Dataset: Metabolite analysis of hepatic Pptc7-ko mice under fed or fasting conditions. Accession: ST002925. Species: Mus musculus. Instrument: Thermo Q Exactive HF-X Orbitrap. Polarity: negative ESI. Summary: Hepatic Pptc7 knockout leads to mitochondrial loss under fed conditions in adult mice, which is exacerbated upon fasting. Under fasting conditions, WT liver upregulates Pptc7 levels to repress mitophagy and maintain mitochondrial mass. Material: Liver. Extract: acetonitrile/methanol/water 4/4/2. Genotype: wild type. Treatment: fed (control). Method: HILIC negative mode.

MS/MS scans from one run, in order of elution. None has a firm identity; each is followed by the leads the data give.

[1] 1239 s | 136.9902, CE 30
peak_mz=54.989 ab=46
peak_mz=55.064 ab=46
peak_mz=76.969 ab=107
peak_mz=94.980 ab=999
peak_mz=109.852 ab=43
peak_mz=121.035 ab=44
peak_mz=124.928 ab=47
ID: Likely inorganic or metal-containing ion. A better scan would help confirm this. Confidence 0.62.

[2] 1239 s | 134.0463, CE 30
peak_mz=92.024 ab=17 ann=C4H2N3- (loss of CH2N2)
peak_mz=101.072 ab=8
peak_mz=107.035 ab=80 ann=C4H3N4- (loss of HCN)
peak_mz=134.046 ab=999 ann=precursor
ID: Ion formula C5H4N5-; adduct and structure open. A better scan would help confirm this. Confidence 0.98.

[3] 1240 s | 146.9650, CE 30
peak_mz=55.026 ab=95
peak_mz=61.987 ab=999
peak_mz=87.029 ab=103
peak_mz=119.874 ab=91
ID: Likely inorganic or metal-containing ion. Confidence 0.65.

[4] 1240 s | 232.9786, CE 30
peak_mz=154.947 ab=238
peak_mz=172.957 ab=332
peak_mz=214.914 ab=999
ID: Likely inorganic or metal-containing ion. Confidence 0.80. The spectrum may be mixed.

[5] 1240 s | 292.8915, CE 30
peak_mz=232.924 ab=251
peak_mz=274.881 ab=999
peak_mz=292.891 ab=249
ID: Likely inorganic or metal-containing ion. A better scan would help confirm this. Confidence 0.78.

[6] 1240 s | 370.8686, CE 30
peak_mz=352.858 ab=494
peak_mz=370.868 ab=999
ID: Likely inorganic or metal-containing ion. Confidence 0.80.

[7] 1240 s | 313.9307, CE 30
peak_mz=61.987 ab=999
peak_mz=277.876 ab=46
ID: Likely inorganic or metal-containing ion. Confidence 0.80.

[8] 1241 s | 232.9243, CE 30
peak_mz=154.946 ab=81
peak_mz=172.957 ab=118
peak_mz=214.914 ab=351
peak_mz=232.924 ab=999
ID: Likely inorganic or metal-containing ion. Confidence 0.80.

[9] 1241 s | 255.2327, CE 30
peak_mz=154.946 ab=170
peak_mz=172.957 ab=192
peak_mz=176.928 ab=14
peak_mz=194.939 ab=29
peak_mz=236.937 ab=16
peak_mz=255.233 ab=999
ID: Ion formula probably C16H31O2-.

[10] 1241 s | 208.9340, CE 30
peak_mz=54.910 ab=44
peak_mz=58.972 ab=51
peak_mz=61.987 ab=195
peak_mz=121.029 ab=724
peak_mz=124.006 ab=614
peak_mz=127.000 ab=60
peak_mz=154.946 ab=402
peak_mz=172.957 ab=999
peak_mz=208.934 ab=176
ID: Likely metal adduct ion. Confidence 0.69.

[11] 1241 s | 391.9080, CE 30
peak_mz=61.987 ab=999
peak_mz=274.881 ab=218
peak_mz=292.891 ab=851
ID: Likely inorganic or metal-containing ion. Confidence 0.80.

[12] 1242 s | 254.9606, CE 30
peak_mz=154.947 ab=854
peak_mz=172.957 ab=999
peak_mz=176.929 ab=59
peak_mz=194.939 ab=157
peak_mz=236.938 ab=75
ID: Likely inorganic or metal-containing ion. Confidence 0.80. The spectrum may be mixed.

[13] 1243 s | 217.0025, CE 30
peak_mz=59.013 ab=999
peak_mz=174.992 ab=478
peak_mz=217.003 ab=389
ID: Neutral losses: C2H2O to 174.992. Formula candidates: C4H11O6P2- 0.31. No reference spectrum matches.

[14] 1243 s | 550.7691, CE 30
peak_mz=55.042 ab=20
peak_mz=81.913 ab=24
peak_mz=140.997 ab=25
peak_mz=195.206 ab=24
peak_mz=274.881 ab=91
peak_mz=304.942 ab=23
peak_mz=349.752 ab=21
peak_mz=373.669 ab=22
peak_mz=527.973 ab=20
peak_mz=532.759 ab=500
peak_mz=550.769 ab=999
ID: Likely inorganic or metal-containing ion. Confidence 0.65.

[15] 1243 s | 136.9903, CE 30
peak_mz=76.969 ab=123 ann=CHO2S- (loss of C2H4O2)
peak_mz=94.980 ab=999 ann=CH3O3S- (loss of C2H2O)
peak_mz=107.015 ab=47
ID: Ion formula probably C3H5O4S-. Confidence 0.52.

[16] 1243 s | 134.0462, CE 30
peak_mz=92.024 ab=15 ann=C4H2N3- (loss of CH2N2)
peak_mz=107.035 ab=79 ann=C4H3N4- (loss of HCN)
peak_mz=113.851 ab=11
peak_mz=134.046 ab=999 ann=precursor
ID: Ion formula C5H4N5-; adduct and structure open. A better scan would help confirm this. Confidence 0.98.

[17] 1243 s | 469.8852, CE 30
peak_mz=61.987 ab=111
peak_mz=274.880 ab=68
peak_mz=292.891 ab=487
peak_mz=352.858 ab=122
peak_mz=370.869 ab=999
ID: Likely inorganic or metal-containing ion. Confidence 0.80.

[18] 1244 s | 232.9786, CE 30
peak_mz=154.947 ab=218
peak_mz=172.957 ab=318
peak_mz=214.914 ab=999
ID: Likely inorganic or metal-containing ion. Confidence 0.80. The spectrum may be mixed.

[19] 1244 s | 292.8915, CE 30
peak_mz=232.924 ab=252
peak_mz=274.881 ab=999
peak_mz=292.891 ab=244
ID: Likely inorganic or metal-containing ion. A better scan would help confirm this. Confidence 0.78.

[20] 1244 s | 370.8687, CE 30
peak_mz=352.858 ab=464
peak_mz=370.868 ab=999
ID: Likely inorganic or metal-containing ion. Confidence 0.80.

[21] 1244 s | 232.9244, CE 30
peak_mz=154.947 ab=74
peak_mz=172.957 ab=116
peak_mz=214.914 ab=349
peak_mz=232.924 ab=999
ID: Likely inorganic or metal-containing ion. Confidence 0.80.

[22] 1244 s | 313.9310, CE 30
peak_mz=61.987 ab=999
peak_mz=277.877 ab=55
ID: Likely inorganic or metal-containing ion. Confidence 0.80.

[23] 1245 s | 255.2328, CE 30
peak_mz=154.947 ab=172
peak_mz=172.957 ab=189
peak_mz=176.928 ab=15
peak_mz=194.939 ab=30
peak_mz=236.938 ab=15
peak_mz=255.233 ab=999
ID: Ion formula probably C16H31O2-.

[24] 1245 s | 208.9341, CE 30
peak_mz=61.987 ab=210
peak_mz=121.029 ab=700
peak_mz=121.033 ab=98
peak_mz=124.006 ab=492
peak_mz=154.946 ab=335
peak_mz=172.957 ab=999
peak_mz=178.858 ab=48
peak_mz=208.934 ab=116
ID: Likely metal adduct ion. Confidence 0.69.

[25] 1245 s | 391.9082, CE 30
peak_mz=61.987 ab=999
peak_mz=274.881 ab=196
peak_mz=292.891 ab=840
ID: Likely inorganic or metal-containing ion. Confidence 0.80.
